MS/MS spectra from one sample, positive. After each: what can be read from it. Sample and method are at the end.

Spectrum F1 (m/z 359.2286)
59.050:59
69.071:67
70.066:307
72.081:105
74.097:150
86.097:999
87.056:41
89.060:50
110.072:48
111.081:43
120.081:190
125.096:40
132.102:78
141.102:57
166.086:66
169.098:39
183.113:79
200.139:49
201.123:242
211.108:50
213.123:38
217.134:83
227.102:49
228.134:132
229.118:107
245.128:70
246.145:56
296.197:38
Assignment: Tentatively Asn-Leu-Ile, CCC(C)C(NC(=O)C(CC(C)C)NC(=O)C(N)CC(N)=O)C(=O)O or a related isomer (C16H30N4O5, [M+H]+). Confidence 0.51. RT = 153 s.
Annotated peaks: 59.050 C3H7O+ | 69.071 C5H9+ | 70.066 C4H8N+ | 72.081 C4H10N+ | 74.097 C4H12N+ | 86.097 C5H12N+ | 87.056 C3H7N2O+ | 89.060 C4H9O2+ | 110.072 C5H8N3+ | 111.081 C7H11O+ | 120.081 C8H10N+ | 132.102 C6H14NO2+ | 141.102 C7H13N2O+ | 166.086 C9H12NO2+ | 183.113 C9H15N2O2+ | 200.139 C9H18N3O2+ | 201.123 C9H17N2O3+ | 211.108 C10H15N2O3+ | 217.134 C13H17N2O+ | 228.134 C10H18N3O3+ | 229.118 C10H17N2O4+ | 245.128 C14H17N2O2+ | 246.145 C10H20N3O4+

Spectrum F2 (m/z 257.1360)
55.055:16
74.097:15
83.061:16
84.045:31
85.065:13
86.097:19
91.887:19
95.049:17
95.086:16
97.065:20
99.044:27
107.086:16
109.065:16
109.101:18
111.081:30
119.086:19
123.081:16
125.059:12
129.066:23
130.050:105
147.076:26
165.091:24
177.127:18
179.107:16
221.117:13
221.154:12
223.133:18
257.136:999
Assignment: Low-mass fragments fit 119.086 C9H11+, 107.086 C8H11+, 95.086 C7H11+, 86.097 C5H12N+, 85.065 C5H9O+, 84.045 C4H6NO+, 83.061 C4H7N2+, 74.097 C4H12N+. RT = 158 s

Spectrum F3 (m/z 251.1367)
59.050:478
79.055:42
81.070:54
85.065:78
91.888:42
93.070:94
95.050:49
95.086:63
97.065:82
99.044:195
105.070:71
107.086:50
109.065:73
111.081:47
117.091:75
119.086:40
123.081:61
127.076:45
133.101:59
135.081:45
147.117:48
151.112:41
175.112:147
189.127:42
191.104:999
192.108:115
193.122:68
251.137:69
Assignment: Low-mass fragments fit 123.081 C8H11O+, 117.091 C6H13O2+, 109.065 C7H9O+, 99.044 C5H7O2+, 97.065 C6H9O+, 95.086 C7H11+, 93.070 C7H9+, 85.065 C5H9O+, 81.070 C6H9+. RT = 163 s

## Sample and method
Organism: Homo sapiens
Acquired on: Q Exactive
Study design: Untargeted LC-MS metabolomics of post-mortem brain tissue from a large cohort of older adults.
Material: brain tissue
Title: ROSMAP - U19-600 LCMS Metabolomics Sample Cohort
